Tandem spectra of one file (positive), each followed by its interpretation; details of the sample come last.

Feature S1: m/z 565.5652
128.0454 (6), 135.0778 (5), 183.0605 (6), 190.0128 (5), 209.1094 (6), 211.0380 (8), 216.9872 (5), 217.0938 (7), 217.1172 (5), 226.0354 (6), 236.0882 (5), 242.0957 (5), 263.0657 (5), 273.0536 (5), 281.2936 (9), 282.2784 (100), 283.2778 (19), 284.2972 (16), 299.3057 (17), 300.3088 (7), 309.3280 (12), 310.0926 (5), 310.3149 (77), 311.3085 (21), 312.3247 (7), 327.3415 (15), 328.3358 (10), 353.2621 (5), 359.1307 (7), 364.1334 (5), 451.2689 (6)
Composition C36H73N2O2+; not identified further. This scan alone may not settle the call. Elutes at 10.6 min.

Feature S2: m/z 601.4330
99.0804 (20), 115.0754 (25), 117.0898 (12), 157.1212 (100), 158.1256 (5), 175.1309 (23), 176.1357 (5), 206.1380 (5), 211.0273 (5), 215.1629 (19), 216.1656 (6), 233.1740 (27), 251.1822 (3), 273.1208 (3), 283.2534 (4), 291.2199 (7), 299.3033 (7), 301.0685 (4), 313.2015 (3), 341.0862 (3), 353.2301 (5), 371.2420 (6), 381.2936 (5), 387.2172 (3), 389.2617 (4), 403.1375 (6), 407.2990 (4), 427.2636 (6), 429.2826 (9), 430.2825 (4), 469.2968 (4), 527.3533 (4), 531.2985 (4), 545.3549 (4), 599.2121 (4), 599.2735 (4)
Low-mass fragments fit 115.0754 C6H11O2+, 99.0804 C6H11O+. Elutes at 10.7 min.

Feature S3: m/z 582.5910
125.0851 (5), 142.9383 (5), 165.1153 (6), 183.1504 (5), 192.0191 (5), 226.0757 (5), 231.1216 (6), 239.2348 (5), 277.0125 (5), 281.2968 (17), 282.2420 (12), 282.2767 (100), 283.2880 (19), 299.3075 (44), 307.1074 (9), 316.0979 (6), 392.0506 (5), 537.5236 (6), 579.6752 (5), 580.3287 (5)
Tentative composition C36H76N3O2+. This ion alone may not settle the call. Elutes at 10.8 min.

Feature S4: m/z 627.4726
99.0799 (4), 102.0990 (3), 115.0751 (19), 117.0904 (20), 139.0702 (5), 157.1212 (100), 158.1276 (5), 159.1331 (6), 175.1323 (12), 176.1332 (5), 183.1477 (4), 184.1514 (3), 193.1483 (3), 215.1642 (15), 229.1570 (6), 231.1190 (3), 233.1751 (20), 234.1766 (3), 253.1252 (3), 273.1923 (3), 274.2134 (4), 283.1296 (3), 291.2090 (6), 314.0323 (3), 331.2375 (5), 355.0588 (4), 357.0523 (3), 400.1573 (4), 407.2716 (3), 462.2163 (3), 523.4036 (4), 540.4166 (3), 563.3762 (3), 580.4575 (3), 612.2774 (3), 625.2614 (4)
Low-mass fragments fit 117.0904 C6H13O2+, 115.0751 C6H11O2+. Elutes at 11.0 min.

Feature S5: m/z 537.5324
281.2918 (17), 282.1712 (2), 282.2780 (100) (C18H36NO+), 283.2794 (21), 299.3044 (15) (C18H39N2O+), 300.3068 (5)
Tentatively N-[2-(hexadecanoylamino)ethyl]hexadecanamide, CCCCCCCCCCCCCCCC(=O)NCCNC(=O)CCCCCCCCCCCCCCC or a related isomer (C34H68N2O2, [M+H]+). This scan alone may not settle the call. Confidence 0.60. Elutes at 11.0 min.
Chance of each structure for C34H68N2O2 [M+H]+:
  N-[2-(hexadecanoylamino)ethyl]hexadecanamide, CCCCCCCCCCCCCCCC(=O)NCCNC(=O)CCCCCCCCCCCCCCC (60%)
  something else (40%)

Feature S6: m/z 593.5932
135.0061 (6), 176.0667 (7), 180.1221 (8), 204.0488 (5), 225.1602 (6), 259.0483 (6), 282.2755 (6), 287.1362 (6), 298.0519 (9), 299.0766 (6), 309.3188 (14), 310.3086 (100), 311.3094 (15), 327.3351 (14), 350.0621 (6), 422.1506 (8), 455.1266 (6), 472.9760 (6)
Candidate ion formulas, none certain: C38H77N2O2+ (score 0.10, explains 34%). Elutes at 11.0 min.

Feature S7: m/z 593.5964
120.9909 (5), 164.9317 (5), 176.0769 (5), 227.0426 (5), 231.0470 (5), 282.2835 (5), 284.0483 (5), 294.0170 (5), 297.1465 (5), 304.0899 (5), 309.3254 (38) (C20H41N2+), 310.3085 (100) (C20H40NO+), 311.3109 (27), 325.3091 (5) (C21H41O2+), 327.3374 (23) (C20H43N2O+), 328.3393 (11), 331.1005 (5), 348.1177 (5), 360.0916 (5), 367.0728 (6), 396.1780 (7), 437.1569 (5), 569.3956 (5)
Tentatively CCCCCCCCCCCCCCCCCC(=O)NCCNC(=O)CCCCCCCCCCCCCCCCC or a related isomer (C38H76N2O2, [M+H]+). This scan alone may not settle the call. Confidence 0.61. Elutes at 11.0 min.
Chance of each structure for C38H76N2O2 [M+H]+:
  CCCCCCCCCCCCCCCCCC(=O)NCCNC(=O)CCCCCCCCCCCCCCCCC (61%)
  N-(2-aminoethyl)-N-octadecanoyloctadecanamide, CCCCCCCCCCCCCCCCCC(=O)N(CCN)C(=O)CCCCCCCCCCCCCCCCC (4%)
  something else (35%)

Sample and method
Organism: Staphylococcus aureus
Instrument: maXis
Sample metadata: material: culture supernatant XAD16 extract; setting: anaerobic culture; method: C18 reversed phase, ESI positive, maXis Q-TOF; treatment: monoculture; strain: JE2; medium: BHI liquid medium
Dataset: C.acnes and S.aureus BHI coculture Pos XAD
